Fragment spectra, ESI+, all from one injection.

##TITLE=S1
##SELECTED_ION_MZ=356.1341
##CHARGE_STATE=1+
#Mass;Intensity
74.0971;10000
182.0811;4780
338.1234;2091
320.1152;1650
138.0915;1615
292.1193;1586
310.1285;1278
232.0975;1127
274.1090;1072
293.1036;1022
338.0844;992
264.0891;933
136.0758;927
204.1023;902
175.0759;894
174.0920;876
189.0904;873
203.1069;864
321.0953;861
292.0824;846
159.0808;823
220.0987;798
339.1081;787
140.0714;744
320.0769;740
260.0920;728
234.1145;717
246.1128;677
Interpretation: Ion C16H22NO8+, likely [M+H]+ of C16H21NO8; structure open. Retention 151 s.
Annotated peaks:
  339.1081 C16H19O8+
  293.1036 C15H17O6+
  292.1193 C15H18NO5+
  292.0824 C14H14NO6+
  274.1090 C15H16NO4+
  260.0920 C14H14NO4+
  246.1128 C14H16NO3+
  232.0975 C13H14NO3+
  204.1023 C12H14NO2+
  203.1069 C13H15O2+
  182.0811 C9H12NO3+
  175.0759 C11H11O2+
  174.0920 C11H12NO+
  159.0808 C11H11O+
  140.0714 C7H10NO2+
  138.0915 C8H12NO+
  136.0758 C8H10NO+
  74.0971 C4H12N+

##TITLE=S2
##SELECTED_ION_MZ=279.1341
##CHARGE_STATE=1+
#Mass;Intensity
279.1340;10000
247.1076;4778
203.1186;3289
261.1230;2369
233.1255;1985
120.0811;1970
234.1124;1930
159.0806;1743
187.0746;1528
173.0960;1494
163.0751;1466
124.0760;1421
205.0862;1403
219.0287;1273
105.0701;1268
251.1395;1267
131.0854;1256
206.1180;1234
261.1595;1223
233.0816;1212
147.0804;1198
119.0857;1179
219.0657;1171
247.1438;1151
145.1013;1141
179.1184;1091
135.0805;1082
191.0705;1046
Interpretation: Ion formula probably C14H19N2O4+. Retention 151 s.
Chance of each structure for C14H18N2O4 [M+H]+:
  Moskene, Cc1c([N+](=O)[O-])cc2c(c1[N+](=O)[O-])C(C)(C)CC2(C)C: 0.14
  none of these: 0.86
Annotated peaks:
  279.1340 precursor
  251.1395 C13H19N2O3+
  234.1124 C13H16NO3+
  233.0816 C13H13O4+
  219.0657 C12H11O4+
  206.1180 C12H16NO2+
  205.0862 C12H13O3+
  203.1186 C12H15N2O+
  191.0705 C11H11O3+
  179.1184 C10H15N2O+
  173.0960 C12H13O+
  163.0751 C10H11O2+
  159.0806 C11H11O+
  147.0804 C10H11O+
  145.1013 C11H13+
  135.0805 C9H11O+
  131.0854 C10H11+
  124.0760 C7H10NO+
  120.0811 C8H10N+
  119.0857 C9H11+
  105.0701 C8H9+

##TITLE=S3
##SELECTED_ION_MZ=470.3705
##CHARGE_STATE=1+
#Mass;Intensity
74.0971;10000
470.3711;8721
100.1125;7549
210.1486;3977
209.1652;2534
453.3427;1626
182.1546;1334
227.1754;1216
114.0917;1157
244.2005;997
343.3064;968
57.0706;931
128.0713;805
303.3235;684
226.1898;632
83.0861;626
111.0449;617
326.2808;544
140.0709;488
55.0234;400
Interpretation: Ion C24H48N5O4+, likely [M+H]+ of C24H47N5O4; structure open. Likely class: Carboxylic acids and derivatives. Retention 152 s.
Annotated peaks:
  470.3711 precursor
  326.2808 C18H36N3O2+
  227.1754 C12H23N2O2+
  209.1652 C12H21N2O+
  182.1546 C11H20NO+
  140.0709 C7H10NO2+
  128.0713 C6H10NO2+
  114.0917 C6H12NO+
  111.0449 C6H7O2+
  100.1125 C6H14N+
  83.0861 C6H11+
  74.0971 C4H12N+
  57.0706 C4H9+

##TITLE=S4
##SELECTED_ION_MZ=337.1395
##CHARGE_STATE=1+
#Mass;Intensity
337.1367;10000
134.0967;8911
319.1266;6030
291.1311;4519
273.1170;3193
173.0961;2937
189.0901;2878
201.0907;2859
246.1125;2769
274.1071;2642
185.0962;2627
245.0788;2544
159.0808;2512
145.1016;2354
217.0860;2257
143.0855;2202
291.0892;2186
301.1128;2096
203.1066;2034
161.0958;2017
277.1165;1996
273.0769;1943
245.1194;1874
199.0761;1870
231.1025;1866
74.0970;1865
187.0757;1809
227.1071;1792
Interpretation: Low-mass fragments fit 145.1016 C11H13+, 134.0967 C9H12N+, 74.0970 C4H12N+. Formula: undetermined. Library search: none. Retention 153 s.

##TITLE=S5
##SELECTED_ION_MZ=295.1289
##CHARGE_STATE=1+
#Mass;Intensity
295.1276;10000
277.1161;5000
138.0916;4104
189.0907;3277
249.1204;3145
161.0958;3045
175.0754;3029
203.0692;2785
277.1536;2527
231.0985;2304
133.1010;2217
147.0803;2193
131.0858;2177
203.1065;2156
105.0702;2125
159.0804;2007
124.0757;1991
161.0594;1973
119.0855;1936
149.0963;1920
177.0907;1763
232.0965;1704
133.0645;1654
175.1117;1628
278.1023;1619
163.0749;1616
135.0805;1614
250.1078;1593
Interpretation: Neutral losses: NH3 to 278.1023, CH3NO to 250.1078. Low-mass fragments fit 149.0963 C10H13O+, 138.0916 C8H12NO+, 135.0805 C9H11O+, 131.0858 C10H11+, 119.0855 C9H11+, 105.0702 C8H9+. Formula: undetermined. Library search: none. Retention 153 s.

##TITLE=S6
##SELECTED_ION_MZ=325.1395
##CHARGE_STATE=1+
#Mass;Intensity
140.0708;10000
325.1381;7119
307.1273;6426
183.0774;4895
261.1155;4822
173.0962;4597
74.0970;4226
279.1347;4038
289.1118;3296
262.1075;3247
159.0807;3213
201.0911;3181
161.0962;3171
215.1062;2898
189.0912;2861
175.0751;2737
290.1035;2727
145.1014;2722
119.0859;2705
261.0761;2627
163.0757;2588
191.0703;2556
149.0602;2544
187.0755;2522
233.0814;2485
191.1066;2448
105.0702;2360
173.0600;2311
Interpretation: Reads as metal adduct ion. Retention 155 s.

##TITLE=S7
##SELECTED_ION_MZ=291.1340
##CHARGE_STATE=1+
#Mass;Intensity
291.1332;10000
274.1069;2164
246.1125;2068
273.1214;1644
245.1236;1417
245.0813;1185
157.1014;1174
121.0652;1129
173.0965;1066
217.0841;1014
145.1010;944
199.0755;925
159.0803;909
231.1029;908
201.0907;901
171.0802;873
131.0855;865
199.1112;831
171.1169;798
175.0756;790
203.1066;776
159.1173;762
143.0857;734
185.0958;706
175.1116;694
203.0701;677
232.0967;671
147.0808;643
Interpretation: Neutral losses: CH3NO to 246.1125. Low-mass fragments fit 159.1173 C12H15+, 157.1014 C12H13+, 143.0857 C11H11+, 121.0652 C8H9O+. Formula: undetermined. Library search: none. Retention 158 s.

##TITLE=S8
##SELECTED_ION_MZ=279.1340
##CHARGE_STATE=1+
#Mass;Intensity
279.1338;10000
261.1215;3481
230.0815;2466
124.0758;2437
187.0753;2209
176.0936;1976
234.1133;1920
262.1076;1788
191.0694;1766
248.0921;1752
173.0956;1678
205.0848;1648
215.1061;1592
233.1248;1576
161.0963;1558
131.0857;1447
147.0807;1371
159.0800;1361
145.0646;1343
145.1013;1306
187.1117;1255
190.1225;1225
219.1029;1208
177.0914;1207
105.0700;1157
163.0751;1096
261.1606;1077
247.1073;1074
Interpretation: Ion formula probably C14H19N2O4+. Retention 158 s.
Annotated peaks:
  279.1338 precursor
  262.1076 C14H16NO4+
  248.0921 C13H14NO4+
  234.1133 C13H16NO3+
  230.0815 C13H12NO3+
  219.1029 C13H15O3+
  190.1225 C12H16NO+
  187.1117 C13H15O+
  187.0753 C12H11O2+
  177.0914 C11H13O2+
  163.0751 C10H11O2+
  161.0963 C11H13O+
  159.0800 C11H11O+
  147.0807 C10H11O+
  145.1013 C11H13+
  145.0646 C10H9O+
  131.0857 C10H11+
  124.0758 C7H10NO+
  105.0700 C8H9+

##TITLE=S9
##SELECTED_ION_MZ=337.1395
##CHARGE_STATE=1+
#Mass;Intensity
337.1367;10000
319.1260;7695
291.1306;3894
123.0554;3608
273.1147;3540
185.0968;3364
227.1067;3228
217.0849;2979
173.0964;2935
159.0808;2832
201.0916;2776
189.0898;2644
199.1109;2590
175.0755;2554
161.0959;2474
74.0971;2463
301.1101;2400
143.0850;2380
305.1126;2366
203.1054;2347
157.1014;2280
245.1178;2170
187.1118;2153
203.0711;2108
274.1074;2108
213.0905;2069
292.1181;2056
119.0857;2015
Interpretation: Neutral losses: CH3NO to 292.1181. Low-mass fragments fit 173.0964 C12H13O+, 157.1014 C12H13+, 123.0554 C6H7N2O+, 119.0857 C9H11+, 74.0971 C4H12N+. Formula: undetermined. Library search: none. Retention 161 s.

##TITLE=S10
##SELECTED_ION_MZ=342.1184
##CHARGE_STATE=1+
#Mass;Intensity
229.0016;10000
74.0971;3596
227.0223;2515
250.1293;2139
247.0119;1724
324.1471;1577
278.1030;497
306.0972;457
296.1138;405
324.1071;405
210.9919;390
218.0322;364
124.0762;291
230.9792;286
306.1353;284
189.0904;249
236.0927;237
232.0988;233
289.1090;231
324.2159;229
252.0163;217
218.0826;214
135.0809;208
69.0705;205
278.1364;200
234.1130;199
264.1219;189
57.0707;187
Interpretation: Ion formula probably C15H20NO8+. Retention 163 s.

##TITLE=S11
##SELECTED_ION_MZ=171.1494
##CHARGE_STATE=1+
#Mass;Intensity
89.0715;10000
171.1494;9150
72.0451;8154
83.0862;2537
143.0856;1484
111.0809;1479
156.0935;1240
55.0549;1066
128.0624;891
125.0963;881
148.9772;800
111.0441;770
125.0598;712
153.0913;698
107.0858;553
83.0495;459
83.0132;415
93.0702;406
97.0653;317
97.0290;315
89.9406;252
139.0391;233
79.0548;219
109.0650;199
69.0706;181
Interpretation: Tentatively 3-Cyclohexyl-1,1-dimethylurea, CN(C)C(=O)NC1CCCCC1 (C9H18N2O, [M+H]+). Retention 163 s.
Chance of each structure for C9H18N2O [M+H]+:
  3-Cyclohexyl-1,1-dimethylurea, CN(C)C(=O)NC1CCCCC1: 0.63
  none of these: 0.37
Annotated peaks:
  171.1494 precursor
  125.0963 C8H13O+
  111.0809 C7H11O+
  107.0858 C8H11+
  93.0702 C7H9+
  89.0715 C3H9N2O+
  83.0862 C6H11+
  83.0495 C5H7O+
  72.0451 C3H6NO+
  55.0549 C4H7+

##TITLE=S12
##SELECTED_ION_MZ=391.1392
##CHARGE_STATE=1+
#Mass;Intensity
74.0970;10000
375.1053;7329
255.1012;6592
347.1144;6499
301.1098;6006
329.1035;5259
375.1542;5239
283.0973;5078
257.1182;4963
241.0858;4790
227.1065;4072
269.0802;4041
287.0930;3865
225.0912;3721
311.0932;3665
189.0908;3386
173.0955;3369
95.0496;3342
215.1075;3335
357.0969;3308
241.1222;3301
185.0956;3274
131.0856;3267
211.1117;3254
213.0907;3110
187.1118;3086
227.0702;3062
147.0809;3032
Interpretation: Ion C20H23O8+, likely [M+H]+ of C20H22O8; structure open. Retention 163 s.
Annotated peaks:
  347.1144 C18H19O7+
  329.1035 C18H17O6+
  311.0932 C18H15O5+
  287.0930 C16H15O5+
  283.0973 C17H15O4+
  257.1182 C16H17O3+
  227.1065 C15H15O2+
  227.0702 C14H11O3+
  225.0912 C15H13O2+
  215.1075 C14H15O2+
  211.1117 C15H15O+
  189.0908 C12H13O2+
  187.1118 C13H15O+
  147.0809 C10H11O+
  131.0856 C10H11+
  95.0496 C6H7O+

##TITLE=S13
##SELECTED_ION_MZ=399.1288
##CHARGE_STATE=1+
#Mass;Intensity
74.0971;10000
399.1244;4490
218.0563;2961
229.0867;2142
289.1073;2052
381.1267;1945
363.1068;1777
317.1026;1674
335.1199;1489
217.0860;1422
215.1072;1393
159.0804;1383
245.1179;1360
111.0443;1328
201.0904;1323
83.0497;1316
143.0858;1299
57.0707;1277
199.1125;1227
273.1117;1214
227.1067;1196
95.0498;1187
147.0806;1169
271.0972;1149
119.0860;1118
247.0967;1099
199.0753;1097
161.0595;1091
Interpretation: Ion C18H23O10+, likely [M+H]+ of C18H22O10; structure open. This scan alone may not settle the call. Retention 166 s.
Annotated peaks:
  317.1026 C17H17O6+
  289.1073 C16H17O5+
  271.0972 C16H15O4+
  247.0967 C14H15O4+
  245.1179 C15H17O3+
  229.0867 C14H13O3+
  227.1067 C15H15O2+
  217.0860 C13H13O3+
  215.1072 C14H15O2+
  199.1125 C14H15O+
  199.0753 C13H11O2+
  161.0595 C10H9O2+
  159.0804 C11H11O+
  147.0806 C10H11O+
  143.0858 C11H11+
  119.0860 C9H11+
  111.0443 C6H7O2+
  95.0498 C6H7O+
  83.0497 C5H7O+
  57.0707 C4H9+

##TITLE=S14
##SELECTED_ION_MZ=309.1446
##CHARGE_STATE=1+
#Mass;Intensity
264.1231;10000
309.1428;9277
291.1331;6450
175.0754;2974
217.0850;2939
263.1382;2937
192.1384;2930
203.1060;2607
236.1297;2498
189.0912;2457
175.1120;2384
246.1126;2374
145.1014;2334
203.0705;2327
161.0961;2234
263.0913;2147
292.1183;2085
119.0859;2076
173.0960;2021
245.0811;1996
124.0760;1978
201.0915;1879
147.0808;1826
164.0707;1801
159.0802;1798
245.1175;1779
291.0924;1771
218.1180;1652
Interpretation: Neutral losses: NH3 to 292.1183, CH3NO to 264.1231. Low-mass fragments fit 145.1014 C11H13+, 124.0760 C7H10NO+, 119.0859 C9H11+. Formula: undetermined. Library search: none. Retention 168 s.

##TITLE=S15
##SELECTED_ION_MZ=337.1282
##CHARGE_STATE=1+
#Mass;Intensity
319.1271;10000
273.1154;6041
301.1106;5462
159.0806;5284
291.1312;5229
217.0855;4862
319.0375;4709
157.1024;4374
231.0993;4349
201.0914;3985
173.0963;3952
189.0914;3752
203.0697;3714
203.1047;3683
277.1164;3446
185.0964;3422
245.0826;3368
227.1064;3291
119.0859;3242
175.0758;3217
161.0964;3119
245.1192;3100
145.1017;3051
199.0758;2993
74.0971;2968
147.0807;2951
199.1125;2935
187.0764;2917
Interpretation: Neutral losses: C6H10O5 to 175.0758, C6H8O6 to 161.0964. Low-mass fragments fit 173.0963 C12H13O+, 161.0964 C11H13O+, 159.0806 C11H11O+, 147.0807 C10H11O+, 145.1017 C11H13+, 119.0859 C9H11+, 74.0971 C4H12N+. Formula: undetermined. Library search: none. Retention 169 s.

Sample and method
Source given for the study: environmental samples
Instrument: Q Exactive HF
Preparation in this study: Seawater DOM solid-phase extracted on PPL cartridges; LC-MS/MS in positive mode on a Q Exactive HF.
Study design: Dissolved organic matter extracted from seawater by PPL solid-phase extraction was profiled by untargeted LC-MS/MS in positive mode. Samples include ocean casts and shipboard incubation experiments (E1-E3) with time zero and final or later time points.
Method: LC-MS/MS positive mode, Q Exactive HF
Material: seawater dissolved organic matter
Extract: PPL solid-phase extraction
Setting: incubation experiment E1
Title: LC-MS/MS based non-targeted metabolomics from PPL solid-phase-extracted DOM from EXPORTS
